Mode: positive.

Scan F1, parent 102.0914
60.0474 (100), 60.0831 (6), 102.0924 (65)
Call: Tentative composition C5H12NO+. Some main peaks are unassigned, so the spectrum may be mixed. Observed at 2.2 min.

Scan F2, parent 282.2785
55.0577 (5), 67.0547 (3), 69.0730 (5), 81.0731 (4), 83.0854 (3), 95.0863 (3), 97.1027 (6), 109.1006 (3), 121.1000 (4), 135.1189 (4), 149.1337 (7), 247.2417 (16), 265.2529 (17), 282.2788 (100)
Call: Losses from the precursor: H2O + NH3 to 247.2417. C18H36NO+; most likely C18H35NO as [M+H]+. No structure assigned. Observed at 2.7 min.

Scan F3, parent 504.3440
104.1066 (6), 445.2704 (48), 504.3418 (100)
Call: Losses from the precursor: C3H9N to 445.2704. Tentatively the lipid LPC O-16:0 (C24H52NO6P, [M+Na]+). Observed at 2.0 min.

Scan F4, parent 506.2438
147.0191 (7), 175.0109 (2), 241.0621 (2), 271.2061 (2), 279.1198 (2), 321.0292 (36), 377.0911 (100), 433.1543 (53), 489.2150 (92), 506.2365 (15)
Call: Losses from the precursor: NH3 to 489.2150. C23H42NO7P2+; most likely C23H38O7P2 as [M+NH4]+. No structure assigned. Observed at 2.2 min.
Candidates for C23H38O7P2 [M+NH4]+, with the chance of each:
- CC(C)(C)c1cc(C(C)(C)C)c(OP2OCC3(CO2)COP(=O)(O)OC3)c(C(C)(C)C)c1 (in silico): 18%
- none of these: 82%

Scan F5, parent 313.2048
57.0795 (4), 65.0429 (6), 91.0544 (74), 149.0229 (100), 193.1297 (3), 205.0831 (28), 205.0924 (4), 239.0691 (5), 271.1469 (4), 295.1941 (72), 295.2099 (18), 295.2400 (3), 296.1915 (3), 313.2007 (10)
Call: Losses from the precursor: H2O to 295.1941. Low-mass fragments fit 91.0544 C7H7+. Observed at 2.2 min.

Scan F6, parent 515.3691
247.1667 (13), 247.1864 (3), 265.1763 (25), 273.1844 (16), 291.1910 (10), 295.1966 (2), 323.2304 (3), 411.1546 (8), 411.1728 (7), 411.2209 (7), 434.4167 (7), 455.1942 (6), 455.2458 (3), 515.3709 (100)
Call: Tentative composition C30H52NaO5+. This scan alone may not settle the call. Observed at 2.3 min.

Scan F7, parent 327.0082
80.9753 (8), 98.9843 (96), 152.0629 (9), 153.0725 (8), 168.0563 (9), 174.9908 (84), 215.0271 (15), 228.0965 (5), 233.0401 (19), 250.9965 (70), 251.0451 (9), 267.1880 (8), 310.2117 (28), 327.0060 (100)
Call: Tentative composition C9H19Cl3O4P+. This scan alone may not settle the call. Observed at 1.9 min.

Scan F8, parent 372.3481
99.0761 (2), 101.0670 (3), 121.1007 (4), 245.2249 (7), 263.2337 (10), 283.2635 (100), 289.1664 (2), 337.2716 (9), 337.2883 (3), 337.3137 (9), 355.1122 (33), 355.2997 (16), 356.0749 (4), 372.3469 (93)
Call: Tentative composition C22H46NO3+. Observed at 2.2 min.

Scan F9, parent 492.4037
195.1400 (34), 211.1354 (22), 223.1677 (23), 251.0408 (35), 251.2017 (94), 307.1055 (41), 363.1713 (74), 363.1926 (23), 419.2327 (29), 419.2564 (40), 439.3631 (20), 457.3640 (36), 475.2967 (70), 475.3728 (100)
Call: Losses from the precursor: H2O + NH3 to 457.3640. Observed at 2.0 min.

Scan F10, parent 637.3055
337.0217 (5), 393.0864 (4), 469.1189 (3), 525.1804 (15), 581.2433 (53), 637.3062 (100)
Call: Losses from the precursor: C4H8 to 581.2433. Tentative composition C33H51O8P2+. Another ion of the same compound would help confirm this. Observed at 2.7 min.

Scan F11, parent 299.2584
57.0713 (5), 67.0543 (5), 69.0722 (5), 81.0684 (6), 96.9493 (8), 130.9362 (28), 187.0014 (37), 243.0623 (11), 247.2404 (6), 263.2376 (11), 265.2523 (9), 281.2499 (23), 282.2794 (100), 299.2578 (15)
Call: Losses from the precursor: 2 H2O to 263.2376. Tentative composition C18H35O3+. Some main peaks are unassigned, so the spectrum may be mixed. Observed at 2.7 min.

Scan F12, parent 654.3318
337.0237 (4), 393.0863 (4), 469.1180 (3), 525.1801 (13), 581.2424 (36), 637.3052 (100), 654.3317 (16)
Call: Losses from the precursor: NH3 to 637.3052. [M+NH4]+ of C33H50O8P2; best candidate, uncertain: CC(C)(C)c1ccc(OP2(=O)OCC3(CO2)COP(=O)(Oc2ccc(C(C)(C)C)cc2C(C)(C)C)OC3)c(C(C)(C)C)c1. Observed at 2.7 min.
Candidates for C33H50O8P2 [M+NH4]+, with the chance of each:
- CC(C)(C)c1ccc(OP2(=O)OCC3(CO2)COP(=O)(Oc2ccc(C(C)(C)C)cc2C(C)(C)C)OC3)c(C(C)(C)C)c1: 63%
- none of these: 37%

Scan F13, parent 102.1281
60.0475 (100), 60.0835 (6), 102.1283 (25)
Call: Tentative composition C6H16N+. Some main peaks are unassigned, so the spectrum may be mixed. Observed at 1.9 min.

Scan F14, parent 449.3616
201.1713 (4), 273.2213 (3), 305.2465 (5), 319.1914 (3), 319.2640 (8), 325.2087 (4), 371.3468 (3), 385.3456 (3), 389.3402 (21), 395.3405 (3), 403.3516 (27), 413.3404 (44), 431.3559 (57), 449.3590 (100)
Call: Losses from the precursor: 2 H2O to 413.3404, C2H4O2 to 389.3402. Tentative composition C28H49O4+. Another ion of the same compound would help confirm this. Observed at 1.8 min.

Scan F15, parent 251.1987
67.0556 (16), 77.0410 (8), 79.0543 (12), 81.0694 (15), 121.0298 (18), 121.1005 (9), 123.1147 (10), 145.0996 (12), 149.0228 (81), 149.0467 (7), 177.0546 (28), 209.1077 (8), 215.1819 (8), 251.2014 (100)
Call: Low-mass fragments fit 121.1005 C9H13+, 81.0694 C6H9+, 79.0543 C6H7+. Observed at 2.2 min.

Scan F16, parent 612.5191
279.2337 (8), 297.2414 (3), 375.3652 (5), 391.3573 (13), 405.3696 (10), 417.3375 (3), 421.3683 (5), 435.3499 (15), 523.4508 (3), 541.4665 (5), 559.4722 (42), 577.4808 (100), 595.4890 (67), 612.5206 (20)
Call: Losses from the precursor: NH3 to 595.4890, H2O + NH3 to 577.4808. Observed at 2.3 min.

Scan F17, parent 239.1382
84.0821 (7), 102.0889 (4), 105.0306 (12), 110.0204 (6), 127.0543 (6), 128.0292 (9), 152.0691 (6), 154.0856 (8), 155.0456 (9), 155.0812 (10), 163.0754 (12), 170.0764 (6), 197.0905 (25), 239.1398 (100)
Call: Losses from the precursor: C3H6 to 197.0905. Low-mass fragments fit 155.0812 C7H11N2O2+. Observed at 2.2 min.

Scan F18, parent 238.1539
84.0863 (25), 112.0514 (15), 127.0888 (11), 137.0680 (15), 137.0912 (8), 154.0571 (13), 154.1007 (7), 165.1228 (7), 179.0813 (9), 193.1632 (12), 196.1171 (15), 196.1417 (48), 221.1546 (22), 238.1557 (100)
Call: Losses from the precursor: C2H2O to 196.1417. Tentative composition C12H20N3O2+. This scan alone may not settle the call. Observed at 2.2 min.

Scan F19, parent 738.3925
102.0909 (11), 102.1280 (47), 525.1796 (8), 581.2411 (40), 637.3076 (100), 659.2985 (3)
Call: Low-mass fragments fit 102.1280 C6H16N+. Ranked ion formulas (unconfirmed): C34H60NO16+ (90% of fragment height). Observed at 2.6 min.

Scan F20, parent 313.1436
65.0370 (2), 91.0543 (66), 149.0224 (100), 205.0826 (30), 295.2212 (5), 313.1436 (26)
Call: [M+H]+ of C19H20O4; probably Benzyl butyl phthalate, CCCCOC(=O)c1ccccc1C(=O)OCc1ccccc1 or a near isomer. Observed at 1.9 min.
Candidates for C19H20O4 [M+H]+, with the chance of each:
- Benzyl butyl phthalate, CCCCOC(=O)c1ccccc1C(=O)OCc1ccccc1: 45%
- none of these: 55%

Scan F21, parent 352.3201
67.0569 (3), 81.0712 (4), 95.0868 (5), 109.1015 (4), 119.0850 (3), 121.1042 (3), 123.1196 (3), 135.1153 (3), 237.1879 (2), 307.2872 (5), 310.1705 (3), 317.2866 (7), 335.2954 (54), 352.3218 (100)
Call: Tentative composition C22H42NO2+. This scan alone may not settle the call. Observed at 2.0 min.

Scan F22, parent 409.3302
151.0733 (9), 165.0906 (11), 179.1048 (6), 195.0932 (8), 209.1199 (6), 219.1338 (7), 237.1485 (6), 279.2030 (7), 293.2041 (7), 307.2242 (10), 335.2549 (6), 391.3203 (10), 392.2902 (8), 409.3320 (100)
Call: Tentative composition C25H45O4+. This scan alone may not settle the call. Observed at 1.9 min.

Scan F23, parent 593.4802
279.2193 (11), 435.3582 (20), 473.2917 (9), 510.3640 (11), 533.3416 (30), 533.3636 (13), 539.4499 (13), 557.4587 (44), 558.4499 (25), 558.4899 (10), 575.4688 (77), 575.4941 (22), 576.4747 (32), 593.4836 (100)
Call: Losses from the precursor: H2O to 575.4688, 2 H2O to 557.4587. Observed at 1.9 min.

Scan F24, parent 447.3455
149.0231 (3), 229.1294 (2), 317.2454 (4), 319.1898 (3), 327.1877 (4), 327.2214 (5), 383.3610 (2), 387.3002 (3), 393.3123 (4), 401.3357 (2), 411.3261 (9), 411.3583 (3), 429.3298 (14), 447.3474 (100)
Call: Losses from the precursor: 3 H2O to 393.3123. Tentative composition C28H47O4+. This scan alone may not settle the call. Observed at 1.8 min.

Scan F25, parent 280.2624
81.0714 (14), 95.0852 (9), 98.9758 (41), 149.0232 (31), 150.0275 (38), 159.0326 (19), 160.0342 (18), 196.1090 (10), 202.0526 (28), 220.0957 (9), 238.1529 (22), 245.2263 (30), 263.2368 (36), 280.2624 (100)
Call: Tentative composition C18H34NO+. Observed at 2.1 min.

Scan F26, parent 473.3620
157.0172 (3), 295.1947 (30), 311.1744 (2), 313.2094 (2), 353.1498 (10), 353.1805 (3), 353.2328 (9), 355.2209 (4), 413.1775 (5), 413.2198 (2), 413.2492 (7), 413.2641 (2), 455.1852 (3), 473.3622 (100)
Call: Tentative composition C28H50NaO4+. Another ion of the same compound would help confirm this. Observed at 2.2 min.

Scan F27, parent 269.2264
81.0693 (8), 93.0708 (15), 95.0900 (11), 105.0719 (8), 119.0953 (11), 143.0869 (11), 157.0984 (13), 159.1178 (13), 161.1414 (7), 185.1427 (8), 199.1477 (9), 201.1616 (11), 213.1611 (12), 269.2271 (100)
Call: Tentative composition C20H29+. Observed at 2.6 min.

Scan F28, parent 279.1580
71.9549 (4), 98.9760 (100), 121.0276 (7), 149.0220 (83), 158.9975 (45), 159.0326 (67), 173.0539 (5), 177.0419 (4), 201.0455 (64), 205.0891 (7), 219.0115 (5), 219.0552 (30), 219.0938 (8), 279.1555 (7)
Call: Reads as calcium adduct ion (CaC10H27N2O4+). Observed at 2.0 min.

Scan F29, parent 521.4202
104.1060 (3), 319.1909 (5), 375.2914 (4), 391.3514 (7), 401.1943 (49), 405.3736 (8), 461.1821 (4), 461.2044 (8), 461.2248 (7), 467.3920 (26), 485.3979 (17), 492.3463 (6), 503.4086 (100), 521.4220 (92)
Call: Losses from the precursor: H2O to 503.4086, 2 H2O to 485.3979. Tentative composition C32H57O5+. Observed at 1.9 min.
Candidates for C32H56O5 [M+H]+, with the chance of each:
- CCCCCCCCOC(=O)CCC(C)C1CCC2C3C(O)CC4CC(O)CCC4(C)C3CC(O)C12C: 38%
- CC(C)CCCCCOC(=O)CCC(C)C1CCC2C3C(O)CC4CC(O)CCC4(C)C3CC(O)C12C: 4%
- none of these: 58%

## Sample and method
Source: Homo sapiens
Material: plasma
Project: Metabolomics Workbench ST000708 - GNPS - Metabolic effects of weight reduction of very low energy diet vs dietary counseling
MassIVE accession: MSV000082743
